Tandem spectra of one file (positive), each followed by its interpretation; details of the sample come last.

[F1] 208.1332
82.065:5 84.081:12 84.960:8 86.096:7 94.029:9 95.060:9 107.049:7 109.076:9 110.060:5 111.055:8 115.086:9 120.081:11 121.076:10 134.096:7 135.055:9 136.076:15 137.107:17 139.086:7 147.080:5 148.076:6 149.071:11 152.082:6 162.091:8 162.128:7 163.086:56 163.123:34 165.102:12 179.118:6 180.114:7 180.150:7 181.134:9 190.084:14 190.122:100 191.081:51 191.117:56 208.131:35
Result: Composition C12H18NO2+; not identified further. tR 1.5 min.

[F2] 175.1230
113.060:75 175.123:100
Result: Ion C11H15N2+, likely [M+H]+ of C11H14N2; structure open. tR 2.0 min.

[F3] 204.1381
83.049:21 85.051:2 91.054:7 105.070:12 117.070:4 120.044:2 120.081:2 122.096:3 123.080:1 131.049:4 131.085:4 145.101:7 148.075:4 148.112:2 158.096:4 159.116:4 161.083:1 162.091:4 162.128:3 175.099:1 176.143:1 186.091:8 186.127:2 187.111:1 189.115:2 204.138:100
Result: Ion C13H18NO+, likely [M+H]+ of C13H17NO; structure open. tR 3.5 min.
Peak assignments: 204.138 precursor; 187.111 C13H15O+; 186.127 C13H16N+; 176.143 C12H18N+; 162.128 C11H16N+; 162.091 C10H12NO+; 159.116 C12H15+; 158.096 C11H12N+; 148.112 C10H14N+; 148.075 C9H10NO+; 145.101 C11H13+; 131.085 C10H11+; 131.049 C9H7O+; 123.080 C8H11O+; 122.096 C8H12N+; 120.081 C8H10N+; 120.044 C7H6NO+; 117.070 C9H9+; 105.070 C8H9+; 91.054 C7H7+; 83.049 C5H7O+

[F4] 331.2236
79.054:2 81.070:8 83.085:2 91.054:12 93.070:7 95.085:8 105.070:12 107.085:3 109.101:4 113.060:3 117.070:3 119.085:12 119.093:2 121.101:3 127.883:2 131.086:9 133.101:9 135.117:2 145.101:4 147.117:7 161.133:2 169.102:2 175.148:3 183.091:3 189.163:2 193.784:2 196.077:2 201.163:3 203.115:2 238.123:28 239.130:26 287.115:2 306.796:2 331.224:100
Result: Tentative composition C19H32NaO3+. Another ion of the same compound would help confirm this. tR 5.7 min.
Peak assignments: 331.224 precursor; 201.163 C15H21+; 189.163 C14H21+; 175.148 C13H19+; 169.102 C13H13+; 161.133 C12H17+; 147.117 C11H15+; 145.101 C11H13+; 135.117 C10H15+; 133.101 C10H13+; 131.086 C10H11+; 121.101 C9H13+; 119.085 C9H11+; 117.070 C9H9+; 113.060 C6H9O2+; 109.101 C8H13+; 107.085 C8H11+; 105.070 C8H9+; 95.085 C7H11+; 93.070 C7H9+; 91.054 C7H7+; 83.085 C6H11+; 81.070 C6H9+; 79.054 C6H7+

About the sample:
Sample origin: Homo sapiens
Acquired on: Q Exactive
Preparation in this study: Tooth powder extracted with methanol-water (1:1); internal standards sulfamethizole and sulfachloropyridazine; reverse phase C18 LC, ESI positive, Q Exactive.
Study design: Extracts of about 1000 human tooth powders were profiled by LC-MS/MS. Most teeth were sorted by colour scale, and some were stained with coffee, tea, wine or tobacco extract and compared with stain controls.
Clinical group: no disease reported
Material: tooth powder
Extract: methanol-water (1:1)
Method: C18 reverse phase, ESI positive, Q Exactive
Title: phase2 1000 teeth
